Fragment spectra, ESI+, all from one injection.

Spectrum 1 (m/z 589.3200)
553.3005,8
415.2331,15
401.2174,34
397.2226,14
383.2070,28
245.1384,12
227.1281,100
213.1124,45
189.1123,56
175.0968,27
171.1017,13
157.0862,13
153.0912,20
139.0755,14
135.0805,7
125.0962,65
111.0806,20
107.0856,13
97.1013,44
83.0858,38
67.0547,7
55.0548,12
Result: Ion formula probably C29H49O12+. RT 4.7 min.
Fragment ions: 55.0548 C4H7+ | 67.0547 C5H7+ | 83.0858 C6H11+ | 97.1013 C7H13+ | 107.0856 C8H11+ | 111.0806 C7H11O+ | 139.0755 C8H11O2+ | 153.0912 C9H13O2+ | 157.0862 C8H13O3+ | 171.1017 C9H15O3+ | 175.0968 C8H15O4+ | 189.1123 C9H17O4+ | 213.1124 C11H17O4+ | 227.1281 C12H19O4+ | 245.1384 C12H21O5+ | 383.2070 C20H31O7+ | 397.2226 C21H33O7+ | 401.2174 C20H33O8+ | 415.2331 C21H35O8+ | 553.3005 C29H45O10+ loss of 2 H2O

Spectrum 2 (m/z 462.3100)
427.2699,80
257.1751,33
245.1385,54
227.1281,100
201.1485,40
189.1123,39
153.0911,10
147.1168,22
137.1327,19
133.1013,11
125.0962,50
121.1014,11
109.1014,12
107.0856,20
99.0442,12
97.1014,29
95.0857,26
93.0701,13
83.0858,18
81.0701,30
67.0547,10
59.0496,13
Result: Fragments with one fitting formula: 147.1168 C11H15+, 137.1327 C10H17+, 109.1014 C8H13+, 107.0856 C8H11+, 99.0442 C5H7O2+, 97.1014 C7H13+, 95.0857 C7H11+, 93.0701 C7H9+, 83.0858 C6H11+, 81.0701 C6H9+, 67.0547 C5H7+, 59.0496 C3H7O+. RT 4.7 min.

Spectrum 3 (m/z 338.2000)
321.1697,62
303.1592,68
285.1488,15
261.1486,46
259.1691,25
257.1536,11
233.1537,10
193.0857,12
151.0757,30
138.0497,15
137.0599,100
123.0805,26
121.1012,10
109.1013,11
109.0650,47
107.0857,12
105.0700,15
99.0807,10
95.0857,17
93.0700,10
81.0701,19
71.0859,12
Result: Fragments with one fitting formula: 109.1013 C8H13+, 109.0650 C7H9O+, 107.0857 C8H11+, 105.0700 C8H9+, 99.0807 C6H11O+, 95.0857 C7H11+, 93.0700 C7H9+, 81.0701 C6H9+, 71.0859 C5H11+. RT 4.7 min.

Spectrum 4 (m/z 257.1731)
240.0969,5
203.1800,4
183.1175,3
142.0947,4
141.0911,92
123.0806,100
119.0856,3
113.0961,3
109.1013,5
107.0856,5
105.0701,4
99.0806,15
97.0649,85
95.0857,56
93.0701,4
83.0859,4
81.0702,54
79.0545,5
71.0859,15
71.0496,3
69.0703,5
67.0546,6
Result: Ion C14H25O4+, likely [M+H]+ of C14H24O4; structure open. RT 4.7 min.
Fragment ions: 67.0546 C5H7+ | 69.0703 C5H9+ | 71.0859 C5H11+ | 79.0545 C6H7+ | 81.0702 C6H9+ | 83.0859 C6H11+ | 95.0857 C7H11+ | 97.0649 C6H9O+ | 99.0806 C6H11O+ | 105.0701 C8H9+ | 107.0856 C8H11+ | 109.1013 C8H13+ | 141.0911 C8H13O2+

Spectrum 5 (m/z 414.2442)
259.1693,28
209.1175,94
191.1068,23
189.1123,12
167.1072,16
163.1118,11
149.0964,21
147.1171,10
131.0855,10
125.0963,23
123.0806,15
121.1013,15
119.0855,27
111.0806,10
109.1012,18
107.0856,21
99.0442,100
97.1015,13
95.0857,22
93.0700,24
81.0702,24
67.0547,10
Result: Fragments with one fitting formula: 147.1171 C11H15+, 131.0855 C10H11+, 119.0855 C9H11+, 111.0806 C7H11O+, 109.1012 C8H13+, 107.0856 C8H11+, 99.0442 C5H7O2+, 97.1015 C7H13+, 95.0857 C7H11+, 93.0700 C7H9+, 81.0702 C6H9+, 67.0547 C5H7+. RT 4.6 min.

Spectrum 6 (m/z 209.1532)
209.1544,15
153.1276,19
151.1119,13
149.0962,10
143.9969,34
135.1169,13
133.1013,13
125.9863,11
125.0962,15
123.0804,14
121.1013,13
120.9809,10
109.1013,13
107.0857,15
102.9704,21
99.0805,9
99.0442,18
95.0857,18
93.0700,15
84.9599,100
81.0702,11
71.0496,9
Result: Ion C13H21O2+, likely [M+H]+ of C13H20O2; structure open. RT 4.7 min.
Possible structures for C13H20O2 [M+H]+ (probability): CC(=O)C=CC12OC1(C)CCCC2(C)C (7%) | hydroxy-beta-ionone, CC(=O)C=CC1=C(C)CC(O)CC1(C)C (4%) | not listed (89%)
Fragment ions: 71.0496 C4H7O+ | 81.0702 C6H9+ | 93.0700 C7H9+ | 95.0857 C7H11+ | 99.0442 C5H7O2+ | 99.0805 C6H11O+ | 107.0857 C8H11+ | 109.1013 C8H13+ | 135.1169 C10H15+ loss of C3H6O2 | 151.1119 C10H15O+ loss of C3H6O | 153.1276 C10H17O+ loss of C3H4O | 209.1544 C13H21O2+ precursor

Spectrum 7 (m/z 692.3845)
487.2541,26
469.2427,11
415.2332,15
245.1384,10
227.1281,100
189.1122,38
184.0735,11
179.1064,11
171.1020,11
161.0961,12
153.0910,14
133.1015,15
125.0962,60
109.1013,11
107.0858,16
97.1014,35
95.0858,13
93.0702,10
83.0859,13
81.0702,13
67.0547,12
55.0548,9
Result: Ion C33H58NO14+, likely [M+NH4]+ of C33H54O14; structure open. A better scan would help confirm this. RT 4.7 min.
Fragment ions: 55.0548 C4H7+ | 67.0547 C5H7+ | 81.0702 C6H9+ | 83.0859 C6H11+ | 93.0702 C7H9+ | 95.0858 C7H11+ | 97.1014 C7H13+ | 107.0858 C8H11+ | 109.1013 C8H13+ | 153.0910 C9H13O2+ | 161.0961 C11H13O+ | 171.1020 C9H15O3+ | 179.1064 C11H15O2+ | 184.0735 C9H12O4+• | 189.1122 C9H17O4+ | 227.1281 C12H19O4+ | 245.1384 C12H21O5+ | 415.2332 C21H35O8+ | 469.2427 C24H37O9+ | 487.2541 C24H39O10+

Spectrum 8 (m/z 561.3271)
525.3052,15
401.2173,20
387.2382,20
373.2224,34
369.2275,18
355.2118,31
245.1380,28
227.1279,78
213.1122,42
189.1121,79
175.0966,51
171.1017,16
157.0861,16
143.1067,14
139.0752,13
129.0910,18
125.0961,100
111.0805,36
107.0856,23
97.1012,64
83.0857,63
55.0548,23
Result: Ion formula probably C28H49O11+. RT 4.6 min.
Fragment ions: 55.0548 C4H7+ | 83.0857 C6H11+ | 97.1012 C7H13+ | 107.0856 C8H11+ | 111.0805 C7H11O+ | 129.0910 C7H13O2+ | 139.0752 C8H11O2+ | 143.1067 C8H15O2+ | 157.0861 C8H13O3+ | 171.1017 C9H15O3+ | 175.0966 C8H15O4+ | 189.1121 C9H17O4+ | 213.1122 C11H17O4+ | 227.1279 C12H19O4+ | 245.1380 C12H21O5+ | 355.2118 C19H31O6+ | 369.2275 C20H33O6+ | 373.2224 C19H33O7+ | 387.2382 C20H35O7+ | 401.2173 C20H33O8+ | 525.3052 C28H45O9+ loss of 2 H2O

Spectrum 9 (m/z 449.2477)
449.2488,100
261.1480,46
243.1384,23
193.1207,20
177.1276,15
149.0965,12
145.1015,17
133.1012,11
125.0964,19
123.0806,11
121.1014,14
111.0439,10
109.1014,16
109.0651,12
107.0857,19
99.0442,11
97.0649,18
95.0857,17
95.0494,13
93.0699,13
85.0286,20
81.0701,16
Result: Fragments with one fitting formula: 145.1015 C11H13+, 109.1014 C8H13+, 109.0651 C7H9O+, 107.0857 C8H11+, 99.0442 C5H7O2+, 97.0649 C6H9O+, 95.0857 C7H11+, 95.0494 C6H7O+, 93.0699 C7H9+, 85.0286 C4H5O2+, 81.0701 C6H9+. RT 4.6 min.

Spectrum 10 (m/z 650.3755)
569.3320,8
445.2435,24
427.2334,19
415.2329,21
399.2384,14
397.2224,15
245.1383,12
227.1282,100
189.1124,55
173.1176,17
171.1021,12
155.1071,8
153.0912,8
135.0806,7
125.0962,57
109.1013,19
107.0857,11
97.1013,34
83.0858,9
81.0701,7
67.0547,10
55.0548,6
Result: Ion formula probably C31H56NO13+. RT 4.6 min.
Fragment ions: 55.0548 C4H7+ | 67.0547 C5H7+ | 81.0701 C6H9+ | 83.0858 C6H11+ | 97.1013 C7H13+ | 107.0857 C8H11+ | 109.1013 C8H13+ | 153.0912 C9H13O2+ | 155.1071 C9H15O2+ | 171.1021 C9H15O3+ | 173.1176 C9H17O3+ | 189.1124 C9H17O4+ | 227.1282 C12H19O4+ | 245.1383 C12H21O5+ | 397.2224 C21H33O7+ | 399.2384 C21H35O7+ | 415.2329 C21H35O8+ | 427.2334 C22H35O8+ | 445.2435 C22H37O9+ | 569.3320 C30H49O10+ loss of CH7NO3

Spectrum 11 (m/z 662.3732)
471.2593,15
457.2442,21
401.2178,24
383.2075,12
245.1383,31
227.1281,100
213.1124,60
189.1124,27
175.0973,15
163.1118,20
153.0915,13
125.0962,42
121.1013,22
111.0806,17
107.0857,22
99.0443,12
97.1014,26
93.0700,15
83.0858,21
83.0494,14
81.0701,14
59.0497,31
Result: Ion formula probably C32H56NO13+. RT 4.7 min.
Fragment ions: 59.0497 C3H7O+ | 81.0701 C6H9+ | 83.0494 C5H7O+ | 83.0858 C6H11+ | 93.0700 C7H9+ | 97.1014 C7H13+ | 99.0443 C5H7O2+ | 107.0857 C8H11+ | 111.0806 C7H11O+ | 153.0915 C9H13O2+ | 163.1118 C11H15O+ | 175.0973 C8H15O4+ | 189.1124 C9H17O4+ | 213.1124 C11H17O4+ | 227.1281 C12H19O4+ | 245.1383 C12H21O5+ | 383.2075 C20H31O7+ | 401.2178 C20H33O8+ | 457.2442 C23H37O9+ | 471.2593 C24H39O9+

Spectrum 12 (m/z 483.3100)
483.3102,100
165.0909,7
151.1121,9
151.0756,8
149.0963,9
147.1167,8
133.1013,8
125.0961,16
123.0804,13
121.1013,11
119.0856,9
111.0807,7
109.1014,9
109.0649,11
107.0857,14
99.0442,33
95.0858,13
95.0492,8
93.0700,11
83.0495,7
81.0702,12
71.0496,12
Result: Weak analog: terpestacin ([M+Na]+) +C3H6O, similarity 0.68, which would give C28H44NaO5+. Candidate ion formulas, none certain: C30H43O5+, score 0.85. If C30H43O5+: fragment formulas: 165.0909 C10H13O2+, 151.1121 C10H15O+, 151.0756 C9H11O2+, 147.1167 C11H15+, 119.0856 C9H11+, 111.0807 C7H11O+, 109.1014 C8H13+, 109.0649 C7H9O+, 107.0857 C8H11+, 99.0442 C5H7O2+, 95.0858 C7H11+, 95.0492 C6H7O+, 93.0700 C7H9+, 83.0495 C5H7O+, 81.0702 C6H9+, 71.0496 C4H7O+. RT 4.7 min.

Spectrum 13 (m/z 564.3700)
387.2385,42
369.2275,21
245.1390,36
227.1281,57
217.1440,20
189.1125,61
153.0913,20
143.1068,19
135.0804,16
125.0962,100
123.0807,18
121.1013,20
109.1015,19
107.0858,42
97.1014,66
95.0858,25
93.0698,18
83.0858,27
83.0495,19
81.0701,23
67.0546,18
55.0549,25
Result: Fragments with one fitting formula: 143.1068 C8H15O2+, 109.1015 C8H13+, 107.0858 C8H11+, 97.1014 C7H13+, 95.0858 C7H11+, 93.0698 C7H9+, 83.0858 C6H11+, 83.0495 C5H7O+, 81.0701 C6H9+, 67.0546 C5H7+, 55.0549 C4H7+. RT 4.7 min.

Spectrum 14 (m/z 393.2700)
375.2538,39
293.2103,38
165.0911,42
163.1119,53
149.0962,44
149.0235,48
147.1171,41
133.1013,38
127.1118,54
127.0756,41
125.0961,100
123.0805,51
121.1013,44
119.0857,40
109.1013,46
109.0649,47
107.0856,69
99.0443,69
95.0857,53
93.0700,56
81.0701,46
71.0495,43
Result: Candidate ion formulas, none certain: C17H37N4O6+, score 0.15. Fragments with one fitting formula: 163.1119 C11H15O+, 147.1171 C11H15+, 127.1118 C8H15O+, 127.0756 C7H11O2+, 119.0857 C9H11+, 109.1013 C8H13+, 109.0649 C7H9O+, 107.0856 C8H11+, 99.0443 C5H7O2+, 95.0857 C7H11+, 93.0700 C7H9+, 81.0701 C6H9+, 71.0495 C4H7O+. RT 4.7 min.

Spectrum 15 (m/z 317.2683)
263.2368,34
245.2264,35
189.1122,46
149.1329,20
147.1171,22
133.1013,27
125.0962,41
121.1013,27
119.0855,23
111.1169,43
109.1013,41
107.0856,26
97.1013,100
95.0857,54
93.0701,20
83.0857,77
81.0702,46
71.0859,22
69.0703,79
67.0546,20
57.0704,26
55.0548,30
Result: [M+H]+ of C18H36O4; probably 9,10-Dihydroxystearic acid, CCCCCCCCC(O)C(O)CCCCCCCC(=O)O or a near isomer. RT 4.7 min.
Fragment ions: 55.0548 C4H7+ | 57.0704 C4H9+ | 67.0546 C5H7+ | 69.0703 C5H9+ | 71.0859 C5H11+ | 81.0702 C6H9+ | 83.0857 C6H11+ | 93.0701 C7H9+ | 95.0857 C7H11+ | 97.1013 C7H13+ | 107.0856 C8H11+ | 109.1013 C8H13+ | 111.1169 C8H15+ | 119.0855 C9H11+ | 147.1171 C11H15+ | 149.1329 C11H17+ | 189.1122 C9H17O4+ | 245.2264 C18H29+ loss of H8O4 | 263.2368 C18H31O+ loss of 3 H2O

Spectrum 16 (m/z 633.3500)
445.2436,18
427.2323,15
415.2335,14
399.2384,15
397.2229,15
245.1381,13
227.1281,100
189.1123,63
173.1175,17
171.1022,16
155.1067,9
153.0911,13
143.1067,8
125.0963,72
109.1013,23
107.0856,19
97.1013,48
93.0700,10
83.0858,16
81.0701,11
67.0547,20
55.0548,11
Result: Candidate ion formulas, none certain: C31H53O13+, score 0.21. Fragments with one fitting formula: 173.1175 C9H17O3+, 171.1022 C9H15O3+, 155.1067 C9H15O2+, 143.1067 C8H15O2+, 109.1013 C8H13+, 107.0856 C8H11+, 97.1013 C7H13+, 93.0700 C7H9+, 83.0858 C6H11+, 81.0701 C6H9+, 67.0547 C5H7+, 55.0548 C4H7+. RT 4.7 min.

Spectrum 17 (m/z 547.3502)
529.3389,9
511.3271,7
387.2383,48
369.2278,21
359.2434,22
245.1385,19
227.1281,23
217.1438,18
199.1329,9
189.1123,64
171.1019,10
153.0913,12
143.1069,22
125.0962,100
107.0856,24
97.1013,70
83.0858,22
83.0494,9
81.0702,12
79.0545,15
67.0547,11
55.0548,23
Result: Ion C28H51O10+, likely [M+H]+ of C28H50O10; structure open. RT 4.7 min.
Fragment ions: 55.0548 C4H7+ | 67.0547 C5H7+ | 79.0545 C6H7+ | 81.0702 C6H9+ | 83.0494 C5H7O+ | 83.0858 C6H11+ | 97.1013 C7H13+ | 107.0856 C8H11+ | 143.1069 C8H15O2+ | 153.0913 C9H13O2+ | 171.1019 C9H15O3+ | 189.1123 C9H17O4+ | 199.1329 C11H19O3+ | 217.1438 C11H21O4+ | 227.1281 C12H19O4+ | 245.1385 C12H21O5+ | 359.2434 C19H35O6+ | 369.2278 C20H33O6+ | 387.2383 C20H35O7+ | 511.3271 C28H47O8+ loss of 2 H2O | 529.3389 C28H49O9+ loss of H2O

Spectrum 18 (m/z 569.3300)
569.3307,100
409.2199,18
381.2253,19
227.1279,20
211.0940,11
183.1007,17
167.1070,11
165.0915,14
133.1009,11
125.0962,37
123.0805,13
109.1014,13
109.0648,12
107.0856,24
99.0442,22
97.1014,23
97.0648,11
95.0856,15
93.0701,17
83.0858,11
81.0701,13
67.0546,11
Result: Ion formula probably C28H50NaO10+. RT 4.7 min.
Fragment ions: 67.0546 C5H7+ | 81.0701 C6H9+ | 83.0858 C6H11+ | 93.0701 C7H9+ | 95.0856 C7H11+ | 97.0648 C6H9O+ | 97.1014 C7H13+ | 99.0442 C5H7O2+ | 107.0856 C8H11+ | 109.0648 C7H9O+ | 109.1014 C8H13+ | 165.0915 C10H13O2+ | 167.1070 C10H15O2+ | 211.0940 C9H16NaO4+ | 227.1279 C12H19O4+ | 381.2253 C19H34NaO6+ | 409.2199 C20H34NaO7+ | 569.3307 C28H50NaO10+ precursor

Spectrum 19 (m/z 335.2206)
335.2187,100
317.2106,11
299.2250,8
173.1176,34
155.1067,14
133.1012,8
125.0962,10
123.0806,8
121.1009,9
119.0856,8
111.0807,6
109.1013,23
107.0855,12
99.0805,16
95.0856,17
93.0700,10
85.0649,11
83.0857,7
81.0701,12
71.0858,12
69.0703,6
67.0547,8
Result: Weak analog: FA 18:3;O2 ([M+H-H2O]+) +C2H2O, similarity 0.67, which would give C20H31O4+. Candidate ion formulas, none certain: C20H31O4+, score 0.90. If C20H31O4+: fragment formulas: 317.2106 C20H29O3+, 173.1176 C9H17O3+, 155.1067 C9H15O2+, 119.0856 C9H11+, 111.0807 C7H11O+, 109.1013 C8H13+, 107.0855 C8H11+, 99.0805 C6H11O+, 95.0856 C7H11+, 93.0700 C7H9+, 85.0649 C5H9O+, 83.0857 C6H11+, 81.0701 C6H9+, 71.0858 C5H11+, 69.0703 C5H9+, 67.0547 C5H7+. Mass differences fit H2O to 317.2106. RT 4.6 min.

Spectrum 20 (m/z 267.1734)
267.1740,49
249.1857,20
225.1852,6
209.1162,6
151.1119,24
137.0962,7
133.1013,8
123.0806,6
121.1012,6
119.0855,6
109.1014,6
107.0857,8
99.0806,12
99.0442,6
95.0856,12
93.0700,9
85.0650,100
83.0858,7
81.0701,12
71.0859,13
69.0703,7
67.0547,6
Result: Ion formula probably C19H23O+. RT 4.7 min.
Fragment ions: 67.0547 C5H7+ | 69.0703 C5H9+ | 71.0859 C5H11+ | 81.0701 C6H9+ | 83.0858 C6H11+ | 85.0650 C5H9O+ | 93.0700 C7H9+ | 95.0856 C7H11+ | 99.0806 C6H11O+ | 107.0857 C8H11+ | 109.1014 C8H13+ | 119.0855 C9H11+ | 137.0962 C9H13O+ | 151.1119 C10H15O+ | 267.1740 C19H23O+ precursor

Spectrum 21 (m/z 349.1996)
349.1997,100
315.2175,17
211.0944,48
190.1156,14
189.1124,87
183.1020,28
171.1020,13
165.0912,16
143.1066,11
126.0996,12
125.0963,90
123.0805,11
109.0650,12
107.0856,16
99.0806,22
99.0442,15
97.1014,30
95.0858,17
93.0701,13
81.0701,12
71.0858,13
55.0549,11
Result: Ion formula probably C20H29O5+. A better scan would help confirm this. RT 4.7 min.
Fragment ions: 55.0549 C4H7+ | 71.0858 C5H11+ | 81.0701 C6H9+ | 93.0701 C7H9+ | 95.0858 C7H11+ | 97.1014 C7H13+ | 99.0442 C5H7O2+ | 99.0806 C6H11O+ | 107.0856 C8H11+ | 109.0650 C7H9O+ | 143.1066 C8H15O2+ | 165.0912 C10H13O2+ | 171.1020 C9H15O3+ | 183.1020 C10H15O3+ | 189.1124 C9H17O4+ | 349.1997 C20H29O5+ precursor

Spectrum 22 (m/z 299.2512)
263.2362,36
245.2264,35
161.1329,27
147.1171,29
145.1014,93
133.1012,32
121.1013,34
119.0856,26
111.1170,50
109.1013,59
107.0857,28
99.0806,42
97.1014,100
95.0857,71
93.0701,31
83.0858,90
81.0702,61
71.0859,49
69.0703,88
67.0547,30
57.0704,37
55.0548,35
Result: Candidate ion formulas, none certain: C17H35N2S+, score 0.39. Fragments with one fitting formula: 111.1170 C8H15+, 109.1013 C8H13+, 99.0806 C6H11O+, 97.1014 C7H13+, 95.0857 C7H11+, 93.0701 C7H9+, 83.0858 C6H11+, 81.0702 C6H9+, 71.0859 C5H11+, 69.0703 C5H9+, 67.0547 C5H7+, 57.0704 C4H9+, 55.0548 C4H7+. RT 4.6 min.

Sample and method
Sample origin: Homo sapiens
Acquired on: Q Exactive
Extract: ethanol-water (9:1)
Material: vagina
Method: C18 positive ESI, Q Exactive
Clinical group: healthy
Dataset: Amerindians UrbanizationGradient
Keywords: feces, urine, skin, urban
MassIVE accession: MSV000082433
